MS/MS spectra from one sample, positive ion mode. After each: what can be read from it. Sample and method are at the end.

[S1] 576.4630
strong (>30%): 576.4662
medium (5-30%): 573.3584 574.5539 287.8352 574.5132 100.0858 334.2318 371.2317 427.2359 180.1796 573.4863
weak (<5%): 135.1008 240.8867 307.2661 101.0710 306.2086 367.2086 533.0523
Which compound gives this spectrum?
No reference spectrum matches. No formula scored well. Fragments with one fitting formula: 135.1008 C6H15O3+, 101.0710 C4H9N2O+, 100.0858 C4H10N3+. tR 13.3 min.

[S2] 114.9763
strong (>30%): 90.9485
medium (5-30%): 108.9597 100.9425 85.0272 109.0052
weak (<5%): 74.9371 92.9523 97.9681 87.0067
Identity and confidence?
Reads as inorganic or metal-containing ion. (p = 0.80). tR 15.0 min.

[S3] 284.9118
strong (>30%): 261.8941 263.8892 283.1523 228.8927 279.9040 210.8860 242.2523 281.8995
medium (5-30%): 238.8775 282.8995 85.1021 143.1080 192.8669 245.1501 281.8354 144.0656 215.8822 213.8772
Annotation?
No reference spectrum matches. No formula scored well. tR 12.4 min.

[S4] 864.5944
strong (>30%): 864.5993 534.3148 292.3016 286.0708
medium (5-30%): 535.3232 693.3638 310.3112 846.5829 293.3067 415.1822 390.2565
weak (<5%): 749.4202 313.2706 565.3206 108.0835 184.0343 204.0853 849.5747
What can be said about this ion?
Ion formula probably C45H87NO12P+. A better scan would help confirm this. (p = 0.75). tR 12.1 min.
Peak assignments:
204.0853 C8H14NO5+
292.3016 C20H38N+
310.3112 C20H40NO+
535.3232 C23H52O11P+
846.5829 C45H85NO11P+
864.5993 C45H87NO12P+ precursor

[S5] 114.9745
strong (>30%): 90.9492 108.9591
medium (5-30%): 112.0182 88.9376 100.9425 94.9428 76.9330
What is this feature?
Reads as inorganic or metal-containing ion. (p = 0.80). tR 15.0 min.

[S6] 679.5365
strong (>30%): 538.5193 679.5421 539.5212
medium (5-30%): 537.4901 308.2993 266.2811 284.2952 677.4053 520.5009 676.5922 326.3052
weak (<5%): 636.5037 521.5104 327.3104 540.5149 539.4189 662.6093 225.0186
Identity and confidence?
A weak lead: PE-Cer 34:0;O3, C36H75N2O7P, [M+H]+. (p = 0.59). tR 11.3 min.
Peak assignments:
284.2952 C18H38NO+
326.3052 C20H40NO2+
538.5193 C34H68NO3+
679.5421 C36H76N2O7P+ precursor

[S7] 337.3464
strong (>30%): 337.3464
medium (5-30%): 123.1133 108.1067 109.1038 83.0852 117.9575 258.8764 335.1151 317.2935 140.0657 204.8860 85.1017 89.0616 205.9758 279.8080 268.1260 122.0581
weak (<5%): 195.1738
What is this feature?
Ion formula probably C23H45O+. This ion alone may not settle the call. tR 11.8 min.

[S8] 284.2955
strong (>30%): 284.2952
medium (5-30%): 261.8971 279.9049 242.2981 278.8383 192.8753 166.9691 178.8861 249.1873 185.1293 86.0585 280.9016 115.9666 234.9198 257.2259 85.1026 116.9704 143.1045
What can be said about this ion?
Ion formula probably C18H38NO+. Much of the strong signal is not assigned to this ion. tR 11.3 min.

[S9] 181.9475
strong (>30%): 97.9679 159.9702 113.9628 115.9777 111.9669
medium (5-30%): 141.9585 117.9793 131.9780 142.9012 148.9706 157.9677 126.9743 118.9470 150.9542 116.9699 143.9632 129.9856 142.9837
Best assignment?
Reads as inorganic or metal-containing ion. (p = 0.80). tR 15.0 min.

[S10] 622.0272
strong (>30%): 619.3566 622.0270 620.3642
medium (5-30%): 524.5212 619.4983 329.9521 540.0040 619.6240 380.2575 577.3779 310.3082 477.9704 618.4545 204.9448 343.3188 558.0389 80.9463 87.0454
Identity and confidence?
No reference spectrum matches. No formula scored well. Fragments with one fitting formula: 87.0454 C4H7O2+. tR 12.7 min.

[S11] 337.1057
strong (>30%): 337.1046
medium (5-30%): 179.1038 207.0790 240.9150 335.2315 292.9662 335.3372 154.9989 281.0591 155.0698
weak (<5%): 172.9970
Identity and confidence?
Ion formula probably C18H18NaO5+. A better scan would help confirm this. tR 14.1 min.

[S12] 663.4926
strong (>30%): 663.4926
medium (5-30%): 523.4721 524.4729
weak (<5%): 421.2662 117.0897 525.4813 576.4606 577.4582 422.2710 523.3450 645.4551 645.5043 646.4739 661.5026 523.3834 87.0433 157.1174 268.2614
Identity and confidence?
Tentatively CCCCCCCCCCCCCCCCCC(=O)OC(CCCCCC)CCCCCC(=O)NCC(=O)NC(CO)C(=O)O or a related isomer (C36H68N2O7, [M+Na]+). Class: Carboxylic acids and derivatives. This ion alone may not settle the call. (p = 0.52). tR 12.7 min.
Peak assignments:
87.0433 C4H7O2+
268.2614 C17H34NO+
421.2662 C21H38N2NaO5+
525.4813 C35H61N2O+
663.4926 C36H68N2NaO7+ precursor

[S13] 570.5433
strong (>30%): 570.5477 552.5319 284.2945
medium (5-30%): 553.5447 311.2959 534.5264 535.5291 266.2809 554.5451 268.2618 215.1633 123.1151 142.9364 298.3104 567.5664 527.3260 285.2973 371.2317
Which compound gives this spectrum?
Probably Cer 35:0;O3, C35H71NO4, as [M+H]+. (p = 0.75). tR 13.3 min.
Peak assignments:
215.1633 C12H23O3+
268.2618 C17H34NO+
284.2945 C18H38NO+
298.3104 C19H40NO+
311.2959 C20H39O2+
534.5264 C35H68NO2+
552.5319 C35H70NO3+
570.5477 C35H72NO4+ precursor

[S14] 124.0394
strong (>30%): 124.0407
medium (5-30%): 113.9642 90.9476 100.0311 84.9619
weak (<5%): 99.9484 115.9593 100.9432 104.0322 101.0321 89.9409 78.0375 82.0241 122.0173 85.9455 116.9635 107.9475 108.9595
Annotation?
Ion formula probably C6H6NO2+. tR 14.9 min.

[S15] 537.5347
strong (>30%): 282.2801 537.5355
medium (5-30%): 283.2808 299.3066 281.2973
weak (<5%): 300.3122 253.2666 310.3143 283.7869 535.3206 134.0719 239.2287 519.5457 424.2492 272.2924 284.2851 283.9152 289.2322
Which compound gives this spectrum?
Tentatively N-[2-(hexadecanoylamino)ethyl]hexadecanamide, CCCCCCCCCCCCCCCC(=O)NCCNC(=O)CCCCCCCCCCCCCCC or a related isomer (C34H68N2O2, [M+H]+). Class: Fatty Acyls. (p = 0.50). tR 14.2 min.
Peak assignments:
281.2973 C18H37N2+
282.2801 C18H36NO+
299.3066 C18H39N2O+
537.5355 C34H69N2O2+ precursor
Chance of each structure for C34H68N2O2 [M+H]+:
N-[2-(hexadecanoylamino)ethyl]hexadecanamide, CCCCCCCCCCCCCCCC(=O)NCCNC(=O)CCCCCCCCCCCCCCC: 39%
not listed: 61%

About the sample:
Source: Mus musculus
MS platform: Bruker impact HD (Q-TOF)
Material: cecum
Time: embryonic day 17.5
Data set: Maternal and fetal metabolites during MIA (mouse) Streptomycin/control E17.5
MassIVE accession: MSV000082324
